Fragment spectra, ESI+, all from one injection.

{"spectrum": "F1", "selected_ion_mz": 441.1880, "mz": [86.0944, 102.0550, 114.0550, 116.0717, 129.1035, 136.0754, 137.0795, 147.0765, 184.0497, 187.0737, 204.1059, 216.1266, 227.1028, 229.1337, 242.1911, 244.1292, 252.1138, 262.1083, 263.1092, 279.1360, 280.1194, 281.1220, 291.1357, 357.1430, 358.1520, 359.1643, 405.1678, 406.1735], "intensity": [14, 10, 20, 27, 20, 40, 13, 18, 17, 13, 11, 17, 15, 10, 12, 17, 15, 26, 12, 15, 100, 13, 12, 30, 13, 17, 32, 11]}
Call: Likely formula C20H28N2O9 ([M+H]+, ion C20H29N2O9+). A better scan would help confirm this. Estimated probability 0.84. Retention time: 1.5 min.
Annotated peaks: 102.0550 = C4H8NO2+; 114.0550 = C5H8NO2+; 136.0754 = C8H10NO+; 147.0765 = C5H11N2O3+; 216.1266 = C13H16N2O+•; 227.1028 = C10H15N2O4+; 229.1337 = C14H17N2O+; 242.1911 = C17H24N+; 252.1138 = C17H16O2+•; 262.1083 = C14H16NO4+; 280.1194 = C14H18NO5+; 357.1430 = C19H21N2O5+; 358.1520 = C19H22N2O5+•; 405.1678 = C20H25N2O7+
Candidates for C20H28N2O9 [M+H]+, with the chance of each: 0.06 O=C(CNC(Cc1ccc(O)cc1)C(=O)N1CCCC1C(=O)O)C(O)C(O)C(O)CO (in silico); 0.05 O=C(O)C1CCCN1C(=O)C(Cc1ccc(O)cc1)NCC1(O)OC(CO)C(O)C1O (in silico); 0.89 something else

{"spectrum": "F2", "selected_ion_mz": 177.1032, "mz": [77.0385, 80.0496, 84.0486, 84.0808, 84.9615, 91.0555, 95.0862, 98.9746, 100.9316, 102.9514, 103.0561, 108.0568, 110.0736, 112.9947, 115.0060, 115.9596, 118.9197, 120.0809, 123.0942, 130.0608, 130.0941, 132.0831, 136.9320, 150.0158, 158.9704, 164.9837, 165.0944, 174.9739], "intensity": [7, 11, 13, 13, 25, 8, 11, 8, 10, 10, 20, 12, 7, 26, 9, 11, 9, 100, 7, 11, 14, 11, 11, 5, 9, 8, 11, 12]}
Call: Ion formula C10H13N2O+; adduct and structure open. A better scan would help confirm this. Much of the strong signal is not assigned to this ion. Retention time: 1.8 min.

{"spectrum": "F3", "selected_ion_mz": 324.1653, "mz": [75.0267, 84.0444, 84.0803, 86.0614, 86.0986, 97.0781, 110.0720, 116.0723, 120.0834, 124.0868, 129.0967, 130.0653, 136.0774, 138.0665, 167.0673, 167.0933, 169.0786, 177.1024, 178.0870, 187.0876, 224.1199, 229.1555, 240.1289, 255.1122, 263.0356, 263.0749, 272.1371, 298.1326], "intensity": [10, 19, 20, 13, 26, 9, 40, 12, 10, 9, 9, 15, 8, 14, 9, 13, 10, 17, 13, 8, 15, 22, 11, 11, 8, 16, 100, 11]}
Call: Low-mass fragments fit 124.0868 C6H10N3+, 84.0803 C5H10N+, 84.0444 C4H6NO+. Retention time: 2.2 min.

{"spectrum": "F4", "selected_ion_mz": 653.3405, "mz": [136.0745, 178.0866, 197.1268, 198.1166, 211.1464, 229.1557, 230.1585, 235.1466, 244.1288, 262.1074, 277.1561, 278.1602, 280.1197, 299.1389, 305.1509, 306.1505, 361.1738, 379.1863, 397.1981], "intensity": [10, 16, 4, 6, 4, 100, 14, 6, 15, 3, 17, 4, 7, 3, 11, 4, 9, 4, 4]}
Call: Likely formula C31H48N4O11 ([M+H]+, ion C31H49N4O11+). Likely class: Carboxylic acids and derivatives. Estimated probability 0.90. Retention time: 2.8 min.
Annotated peaks: 136.0745 = C6H8N4+•; 178.0866 = C10H12NO2+; 229.1557 = C11H21N2O3+; 244.1288 = C10H18N3O4+; 277.1561 = C15H21N2O3+; 305.1509 = C16H21N2O4+; 397.1981 = C19H29N2O7+
Candidates for C31H48N4O11 [M+H]+, with the chance of each: 0.05 CCC(C)C(NC(=O)C1CCCN1C(=O)C(NC(=O)C(Cc1ccc(O)cc1)NCC(=O)C(O)C(O)C(O)CO)C(C)C)C(=O)O (in silico); 0.05 CC(C)CC(NC(=O)C1CCCN1C(=O)C(NC(=O)C(Cc1ccc(O)cc1)NCC(=O)C(O)C(O)C(O)CO)C(C)C)C(=O)O (in silico); 0.90 something else

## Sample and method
Sample origin: Enterococcus faecium
Acquired on: maXis
This injection: material: bacterial culture; method: polar C18 reverse phase, positive ESI, maXis Q-ToF; strain: Enterococcus faecium TX0133a04; extract: methanol; medium: reinforced clostridial medium with bile salts; time: 72 h anaerobic incubation
Data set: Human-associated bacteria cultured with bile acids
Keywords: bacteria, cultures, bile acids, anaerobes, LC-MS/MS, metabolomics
